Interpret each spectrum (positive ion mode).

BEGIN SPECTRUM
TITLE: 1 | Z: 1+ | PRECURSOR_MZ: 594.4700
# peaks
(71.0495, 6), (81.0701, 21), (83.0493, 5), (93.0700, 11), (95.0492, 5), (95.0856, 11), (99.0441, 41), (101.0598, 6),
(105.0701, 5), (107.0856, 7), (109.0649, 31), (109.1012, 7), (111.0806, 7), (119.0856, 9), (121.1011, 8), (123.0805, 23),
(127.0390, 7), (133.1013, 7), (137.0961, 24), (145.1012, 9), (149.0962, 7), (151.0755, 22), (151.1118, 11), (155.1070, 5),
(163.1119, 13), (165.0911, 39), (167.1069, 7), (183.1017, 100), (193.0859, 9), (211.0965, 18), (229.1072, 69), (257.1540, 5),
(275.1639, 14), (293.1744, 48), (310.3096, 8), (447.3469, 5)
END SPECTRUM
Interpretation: Tentative formulas, best first: C35H64NO6+ 0.33. Small ions: 145.1012 C11H13+, 119.0856 C9H11+, 109.1012 C8H13+, 107.0856 C8H11+, 105.0701 C8H9+, 95.0856 C7H11+, 93.0700 C7H9+, 83.0493 C5H7O+, 81.0701 C6H9+, 71.0495 C4H7O+. Retention 407 s.

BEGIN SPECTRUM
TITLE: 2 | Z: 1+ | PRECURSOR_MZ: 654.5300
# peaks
(74.0967, 27), (81.0701, 42) [C6H9+], (85.0649, 17) [C5H9O+], (93.0699, 32) [C7H9+], (95.0493, 16) [C6H7O+], (95.0857, 39) [C7H11+], (97.0647, 18) [C6H9O+], (99.0440, 42) [C5H7O2+],
(107.0855, 33) [C8H11+], (109.0649, 34) [C7H9O+], (109.1013, 36) [C8H13+], (111.0805, 32) [C7H11O+], (119.0856, 26) [C9H11+], (121.1013, 27), (123.0805, 50), (125.0961, 26),
(133.1011, 34), (135.0805, 16), (135.1168, 21) [C10H15+], (141.0911, 16) [C8H13O2+], (145.1015, 22) [C11H13+], (147.1170, 21) [C11H15+], (149.0965, 31), (151.1119, 100) [C10H15O+],
(153.0912, 17) [C9H13O2+], (153.1276, 31) [C10H17O+], (163.1119, 25) [C11H15O+], (167.1066, 37) [C10H15O2+], (179.1066, 16) [C11H15O2+], (181.1225, 30) [C11H17O2+], (183.1021, 19) [C10H15O3+], (207.1383, 46) [C13H19O2+],
(223.1326, 16) [C13H19O3+], (335.2216, 16) [C20H31O4+], (345.2415, 31) [C22H33O3+], (363.2537, 36)
END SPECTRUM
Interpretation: Ion formula probably C38H72NO7+. (p = 0.81). Retention 408 s.

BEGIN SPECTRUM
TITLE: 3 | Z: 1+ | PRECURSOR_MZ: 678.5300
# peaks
(81.0701, 69) [C6H9+], (83.0495, 28) [C5H7O+], (93.0701, 51) [C7H9+], (95.0858, 63) [C7H11+], (99.0442, 76) [C5H7O2+], (101.0708, 41), (107.0857, 58) [C8H11+], (109.0649, 58) [C7H9O+],
(109.1012, 51) [C8H13+], (111.0806, 42) [C7H11O+], (119.0857, 49) [C9H11+], (121.1011, 42), (123.0803, 38), (125.0960, 34), (133.1015, 61), (135.0809, 28),
(135.1171, 44) [C10H15+], (139.0754, 29) [C8H11O2+], (141.0912, 28) [C8H13O2+], (145.1012, 42) [C11H13+], (147.1169, 47) [C11H15+], (149.0960, 44), (151.1118, 100) [C10H15O+], (159.1171, 38) [C12H15+],
(167.1072, 46) [C10H15O2+], (175.1118, 29) [C12H15O+], (183.1016, 57) [C10H15O3+], (221.1170, 37) [C13H17O3+], (249.1486, 29) [C15H21O3+], (267.1588, 36) [C15H23O4+], (269.2478, 33) [C17H33O2+], (277.1434, 36) [C16H21O4+],
(295.1536, 32) [C16H23O5+], (341.2124, 29) [C22H29O3+], (359.2224, 79) [C22H31O4+], (377.2325, 62) [C22H33O5+]
END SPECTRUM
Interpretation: Ion formula probably C40H72NO7+. This scan alone may not settle the call. (p = 0.69). Retention 408 s.

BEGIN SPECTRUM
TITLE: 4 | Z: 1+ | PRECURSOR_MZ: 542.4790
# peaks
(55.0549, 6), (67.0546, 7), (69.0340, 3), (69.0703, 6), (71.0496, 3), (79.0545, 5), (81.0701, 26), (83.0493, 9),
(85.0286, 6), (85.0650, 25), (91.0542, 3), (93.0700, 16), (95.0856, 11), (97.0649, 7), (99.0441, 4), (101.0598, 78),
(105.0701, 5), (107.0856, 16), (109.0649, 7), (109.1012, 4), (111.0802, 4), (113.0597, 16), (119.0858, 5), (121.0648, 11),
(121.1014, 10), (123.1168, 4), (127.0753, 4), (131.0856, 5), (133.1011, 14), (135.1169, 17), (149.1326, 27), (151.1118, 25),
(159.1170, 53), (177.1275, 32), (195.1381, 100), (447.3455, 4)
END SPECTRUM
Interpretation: Tentative formulas, best first: C32H64NO5+ 0.81. If right, neutral C32H60O5, [M+NH4]+. Under C32H64NO5+: assigned ions: 195.1381 C12H19O2+, 177.1275 C12H17O+, 159.1170 C12H15+, 151.1118 C10H15O+, 149.1326 C11H17+, 135.1169 C10H15+, 131.0856 C10H11+, 127.0753 C7H11O2+, 121.0648 C8H9O+, 119.0858 C9H11+, 113.0597 C6H9O2+, 111.0802 C7H11O+, 109.0649 C7H9O+, 107.0856 C8H11+, 105.0701 C8H9+, 101.0598 C5H9O2+, 99.0441 C5H7O2+, 97.0649 C6H9O+, 95.0856 C7H11+, 93.0700 C7H9+, 85.0650 C5H9O+, 85.0286 C4H5O2+, 83.0493 C5H7O+, 81.0701 C6H9+, 79.0545 C6H7+, 69.0703 C5H9+, 67.0546 C5H7+, 55.0549 C4H7+. Retention 408 s.

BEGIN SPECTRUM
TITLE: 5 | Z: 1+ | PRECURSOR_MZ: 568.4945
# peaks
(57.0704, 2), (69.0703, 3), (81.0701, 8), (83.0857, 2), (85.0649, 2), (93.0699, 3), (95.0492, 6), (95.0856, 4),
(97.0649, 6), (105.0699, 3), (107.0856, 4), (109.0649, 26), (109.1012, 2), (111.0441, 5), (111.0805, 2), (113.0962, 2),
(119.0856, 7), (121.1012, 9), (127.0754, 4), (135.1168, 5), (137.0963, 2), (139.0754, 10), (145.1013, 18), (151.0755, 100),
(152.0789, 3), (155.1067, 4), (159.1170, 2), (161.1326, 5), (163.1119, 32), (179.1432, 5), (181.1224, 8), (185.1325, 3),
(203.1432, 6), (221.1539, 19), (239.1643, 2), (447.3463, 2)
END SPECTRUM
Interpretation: Tentative formulas, best first: C34H66NO5+ 0.82. If right, neutral C34H62O5, [M+NH4]+. Under C34H66NO5+: main product ions: 221.1539 C14H21O2+, 203.1432 C14H19O+, 181.1224 C11H17O2+, 179.1432 C12H19O+, 163.1119 C11H15O+, 161.1326 C12H17+, 151.0755 C9H11O2+, 145.1013 C11H13+, 139.0754 C8H11O2+, 135.1168 C10H15+, 119.0856 C9H11+, 111.0441 C6H7O2+, 109.0649 C7H9O+, 97.0649 C6H9O+, 95.0856 C7H11+, 95.0492 C6H7O+, 81.0701 C6H9+. Retention 409 s.

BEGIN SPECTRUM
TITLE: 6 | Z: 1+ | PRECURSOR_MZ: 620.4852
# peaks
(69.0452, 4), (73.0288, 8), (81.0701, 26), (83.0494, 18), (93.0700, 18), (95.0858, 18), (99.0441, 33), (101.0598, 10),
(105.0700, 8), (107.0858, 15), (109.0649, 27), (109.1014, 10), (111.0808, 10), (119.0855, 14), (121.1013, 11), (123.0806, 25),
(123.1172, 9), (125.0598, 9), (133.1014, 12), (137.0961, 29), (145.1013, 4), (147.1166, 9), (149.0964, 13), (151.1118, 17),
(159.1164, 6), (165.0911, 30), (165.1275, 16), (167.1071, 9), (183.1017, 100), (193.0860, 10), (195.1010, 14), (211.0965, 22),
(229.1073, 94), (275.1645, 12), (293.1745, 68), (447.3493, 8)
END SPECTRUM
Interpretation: Tentative formulas, best first: C37H66NO6+ 0.31. Small ions: 159.1164 C12H15+, 147.1166 C11H15+, 123.1172 C9H15+, 119.0855 C9H11+, 111.0808 C7H11O+, 109.1014 C8H13+, 107.0858 C8H11+, 105.0700 C8H9+, 95.0858 C7H11+, 93.0700 C7H9+, 83.0494 C5H7O+, 81.0701 C6H9+, 73.0288 C3H5O2+. Retention 409 s.

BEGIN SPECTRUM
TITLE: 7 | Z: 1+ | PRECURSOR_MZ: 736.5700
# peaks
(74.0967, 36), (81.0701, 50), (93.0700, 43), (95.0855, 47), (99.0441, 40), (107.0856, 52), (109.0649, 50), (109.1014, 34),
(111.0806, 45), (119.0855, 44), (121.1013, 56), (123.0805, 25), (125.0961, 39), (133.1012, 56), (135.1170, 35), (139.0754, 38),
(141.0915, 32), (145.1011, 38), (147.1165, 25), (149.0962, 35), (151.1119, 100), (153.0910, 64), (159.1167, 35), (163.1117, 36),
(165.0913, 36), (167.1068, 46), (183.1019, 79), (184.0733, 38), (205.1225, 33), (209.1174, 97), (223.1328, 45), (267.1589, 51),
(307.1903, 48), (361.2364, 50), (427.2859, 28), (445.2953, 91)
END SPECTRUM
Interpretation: Tentative formulas, best first: C43H78NO8+ 0.60. If right, neutral C43H77NO8, [M+H]+. Under C43H78NO8+: assigned ions: 361.2364 C22H33O4+, 307.1903 C18H27O4+, 267.1589 C15H23O4+, 223.1328 C13H19O3+, 209.1174 C12H17O3+, 205.1225 C13H17O2+, 183.1019 C10H15O3+, 167.1068 C10H15O2+, 165.0913 C10H13O2+, 163.1117 C11H15O+, 159.1167 C12H15+, 153.0910 C9H13O2+, 151.1119 C10H15O+, 147.1165 C11H15+, 145.1011 C11H13+, 141.0915 C8H13O2+, 139.0754 C8H11O2+, 135.1170 C10H15+, 119.0855 C9H11+, 111.0806 C7H11O+, 109.1014 C8H13+, 109.0649 C7H9O+, 107.0856 C8H11+, 99.0441 C5H7O2+, 95.0855 C7H11+, 93.0700 C7H9+, 81.0701 C6H9+, 74.0967 C4H12N+. Retention 409 s.

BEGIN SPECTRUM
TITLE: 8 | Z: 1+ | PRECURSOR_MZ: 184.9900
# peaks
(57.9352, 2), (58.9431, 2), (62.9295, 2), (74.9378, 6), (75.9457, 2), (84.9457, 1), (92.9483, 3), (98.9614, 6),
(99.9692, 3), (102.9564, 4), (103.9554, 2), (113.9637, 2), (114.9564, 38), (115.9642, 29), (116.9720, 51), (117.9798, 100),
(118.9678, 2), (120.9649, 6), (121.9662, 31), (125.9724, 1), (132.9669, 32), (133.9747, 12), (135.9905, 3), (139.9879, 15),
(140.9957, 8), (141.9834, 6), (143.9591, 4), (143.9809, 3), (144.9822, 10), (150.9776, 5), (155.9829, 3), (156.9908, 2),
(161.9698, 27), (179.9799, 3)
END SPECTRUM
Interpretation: Reads as inorganic or metal-containing ion. (p = 0.80). Retention 409 s.

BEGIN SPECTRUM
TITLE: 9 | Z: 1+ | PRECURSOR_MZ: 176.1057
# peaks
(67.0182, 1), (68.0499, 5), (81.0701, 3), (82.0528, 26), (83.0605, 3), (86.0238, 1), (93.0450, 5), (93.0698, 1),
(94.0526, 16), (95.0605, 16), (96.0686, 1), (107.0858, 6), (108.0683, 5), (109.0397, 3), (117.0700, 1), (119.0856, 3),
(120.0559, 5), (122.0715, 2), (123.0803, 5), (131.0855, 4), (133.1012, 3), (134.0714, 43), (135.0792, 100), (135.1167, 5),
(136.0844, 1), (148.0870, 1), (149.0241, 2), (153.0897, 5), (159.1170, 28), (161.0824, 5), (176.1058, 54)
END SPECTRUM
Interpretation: Small ions: 107.0858 C8H11+, 68.0499 C4H6N+. Retention 410 s.

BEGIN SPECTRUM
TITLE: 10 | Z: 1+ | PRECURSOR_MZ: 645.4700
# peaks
(57.0704, 5) [C4H9+], (69.0451, 8), (71.0857, 2) [C5H11+], (81.0702, 9) [C6H9+], (83.0854, 2) [C6H11+], (85.1010, 2) [C6H13+], (89.0596, 3), (93.0700, 6) [C7H9+],
(95.0854, 6) [C7H11+], (99.0441, 2) [C5H7O2+], (107.0853, 7) [C8H11+], (109.0647, 2), (115.9642, 9), (119.0857, 5) [C9H11+], (121.0646, 5) [C8H9O+], (121.1012, 3),
(133.1009, 5), (135.0801, 3), (141.0903, 2), (145.1008, 2), (147.1171, 2) [C11H15+], (149.0959, 2), (149.1327, 2) [C11H17+], (151.1118, 8) [C10H15O+],
(161.0937, 3) [C9H14NaO+], (167.1073, 2) [C10H15O2+], (213.9324, 8), (231.9426, 3), (236.9472, 7), (333.1674, 47) [C17H26NaO5+], (361.1980, 26) [C19H30NaO5+], (361.2357, 9),
(381.3737, 7) [C25H49O2+], (382.3759, 3), (389.2297, 6) [C21H34NaO5+], (645.4697, 100) [C37H66NaO7+ (precursor)]
END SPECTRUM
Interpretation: Ion C37H66NaO7+, likely [M+Na]+ of C37H66O7; structure open. This scan alone may not settle the call. (p = 0.77). Retention 410 s.

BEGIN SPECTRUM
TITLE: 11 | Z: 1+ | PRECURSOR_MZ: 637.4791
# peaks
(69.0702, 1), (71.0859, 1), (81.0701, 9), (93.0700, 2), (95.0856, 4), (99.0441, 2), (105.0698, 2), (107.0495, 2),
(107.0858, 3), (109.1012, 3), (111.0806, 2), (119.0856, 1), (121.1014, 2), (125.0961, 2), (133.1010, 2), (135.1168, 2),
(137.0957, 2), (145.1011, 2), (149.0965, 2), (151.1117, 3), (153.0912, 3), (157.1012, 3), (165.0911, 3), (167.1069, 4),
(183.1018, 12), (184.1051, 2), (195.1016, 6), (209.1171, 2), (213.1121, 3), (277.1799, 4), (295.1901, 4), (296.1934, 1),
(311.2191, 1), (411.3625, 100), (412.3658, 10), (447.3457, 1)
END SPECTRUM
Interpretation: Tentative formulas, best first: C36H65N2O7+ 0.35. Small ions: 81.0701 C6H9+. Retention 411 s.

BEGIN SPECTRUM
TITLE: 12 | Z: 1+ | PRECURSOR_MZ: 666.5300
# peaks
(74.0967, 66), (81.0701, 73) [C6H9+], (83.0494, 41) [C5H7O+], (87.0443, 31) [C4H7O2+], (93.0701, 53) [C7H9+], (95.0491, 27) [C6H7O+], (95.0855, 64) [C7H11+], (99.0442, 57) [C5H7O2+],
(107.0857, 60) [C8H11+], (109.0649, 59) [C7H9O+], (109.1013, 39) [C8H13+], (111.0804, 38) [C7H11O+], (119.0856, 53) [C9H11+], (121.1012, 39), (125.0600, 34) [C7H9O2+], (125.0962, 39),
(133.1012, 44), (135.0801, 28), (135.1165, 29) [C10H15+], (137.0961, 44) [C9H13O+], (139.0753, 40) [C8H11O2+], (141.0913, 30) [C8H13O2+], (145.1012, 36) [C11H13+], (147.1170, 42) [C11H15+],
(149.0962, 87), (151.1118, 73) [C10H15O+], (153.0912, 63) [C9H13O2+], (159.1171, 27) [C12H15+], (165.0909, 38) [C10H13O2+], (167.1068, 90) [C10H15O2+], (183.1017, 90) [C10H15O3+], (195.1017, 100) [C11H15O3+],
(229.1071, 27) [C11H17O5+], (275.1641, 53) [C17H23O3+], (293.1742, 98) [C17H25O4+], (311.2945, 27) [C20H39O2+]
END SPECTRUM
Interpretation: Ion formula probably C39H72NO7+. This scan alone may not settle the call. (p = 0.88). Retention 411 s.

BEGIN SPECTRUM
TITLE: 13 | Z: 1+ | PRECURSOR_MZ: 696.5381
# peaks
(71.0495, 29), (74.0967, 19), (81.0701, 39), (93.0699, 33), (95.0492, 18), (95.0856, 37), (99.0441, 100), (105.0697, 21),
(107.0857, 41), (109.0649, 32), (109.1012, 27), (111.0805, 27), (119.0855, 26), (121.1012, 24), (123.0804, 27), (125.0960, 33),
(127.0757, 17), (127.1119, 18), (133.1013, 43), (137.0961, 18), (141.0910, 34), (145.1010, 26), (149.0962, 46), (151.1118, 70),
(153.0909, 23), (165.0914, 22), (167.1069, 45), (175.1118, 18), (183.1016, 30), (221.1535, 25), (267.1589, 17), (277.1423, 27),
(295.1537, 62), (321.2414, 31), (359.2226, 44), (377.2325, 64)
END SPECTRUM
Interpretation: Tentative formulas, best first: C40H74NO8+ 0.44. Small ions: 145.1010 C11H13+, 127.1119 C8H15O+, 127.0757 C7H11O2+, 119.0855 C9H11+, 109.1012 C8H13+, 107.0857 C8H11+, 105.0697 C8H9+, 95.0856 C7H11+, 93.0699 C7H9+, 81.0701 C6H9+, 74.0967 C4H12N+, 71.0495 C4H7O+. Retention 411 s.

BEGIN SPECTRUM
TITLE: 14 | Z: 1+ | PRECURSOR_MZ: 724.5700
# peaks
(57.0704, 24) [C4H9+], (81.0701, 66) [C6H9+], (87.0441, 24) [C4H7O2+], (93.0700, 65) [C7H9+], (95.0491, 31) [C6H7O+], (95.0856, 56) [C7H11+], (97.0648, 25) [C6H9O+], (99.0442, 100) [C5H7O2+],
(105.0700, 30) [C8H9+], (107.0856, 48) [C8H11+], (109.0650, 45) [C7H9O+], (109.1010, 30) [C8H13+], (111.0805, 48) [C7H11O+], (119.0857, 50) [C9H11+], (121.1011, 51), (123.0805, 34),
(125.0598, 29) [C7H9O2+], (125.0963, 32), (127.0753, 34) [C7H11O2+], (133.1013, 45), (135.0804, 33), (137.0963, 29) [C9H13O+], (145.1012, 33) [C11H13+], (149.0963, 68),
(151.1119, 66) [C10H15O+], (153.0909, 42) [C9H13O2+], (159.1169, 29) [C12H15+], (163.1122, 25) [C11H15O+], (165.0913, 39) [C10H13O2+], (167.1070, 64) [C10H15O2+], (175.1118, 25) [C12H15O+], (183.1016, 58) [C10H15O3+],
(209.1169, 24) [C12H17O3+], (262.2527, 46) [C18H32N+], (359.2194, 24), (377.2327, 37) [C22H33O5+]
END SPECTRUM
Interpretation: Tentatively the lipid HexCer 36:3;O2 (C42H77NO8, [M+H]+). This scan alone may not settle the call. (p = 0.53). Retention 412 s.

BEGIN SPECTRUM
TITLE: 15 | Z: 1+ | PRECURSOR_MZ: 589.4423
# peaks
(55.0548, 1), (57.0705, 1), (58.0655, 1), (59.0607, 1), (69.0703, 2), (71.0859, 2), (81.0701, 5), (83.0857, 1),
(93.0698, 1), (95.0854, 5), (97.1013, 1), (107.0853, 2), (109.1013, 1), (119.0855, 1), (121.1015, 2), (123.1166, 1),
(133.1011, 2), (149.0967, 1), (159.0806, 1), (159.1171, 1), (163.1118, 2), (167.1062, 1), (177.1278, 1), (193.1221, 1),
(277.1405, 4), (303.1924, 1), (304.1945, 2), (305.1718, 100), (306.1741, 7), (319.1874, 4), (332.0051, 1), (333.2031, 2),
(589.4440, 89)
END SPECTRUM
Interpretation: Tentative formulas, best first: C31H61N2O8+ 0.29. Retention 412 s.

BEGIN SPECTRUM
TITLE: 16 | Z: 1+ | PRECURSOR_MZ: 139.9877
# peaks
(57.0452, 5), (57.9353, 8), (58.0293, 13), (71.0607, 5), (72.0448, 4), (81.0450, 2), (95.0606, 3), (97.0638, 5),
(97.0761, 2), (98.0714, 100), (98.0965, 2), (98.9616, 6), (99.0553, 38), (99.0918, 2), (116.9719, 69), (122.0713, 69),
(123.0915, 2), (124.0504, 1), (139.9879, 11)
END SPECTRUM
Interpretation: Reads as inorganic or metal-containing ion. This scan alone may not settle the call. (p = 0.78). Retention 412 s.

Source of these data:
Sample origin: Homo sapiens
Mass spectrometer: Q Exactive
Material: oral cavity
Clinical group: healthy
Extract: ethanol-water (9:1)
Method: C18 positive ESI, Q Exactive
Dataset: Amerindians UrbanizationGradient
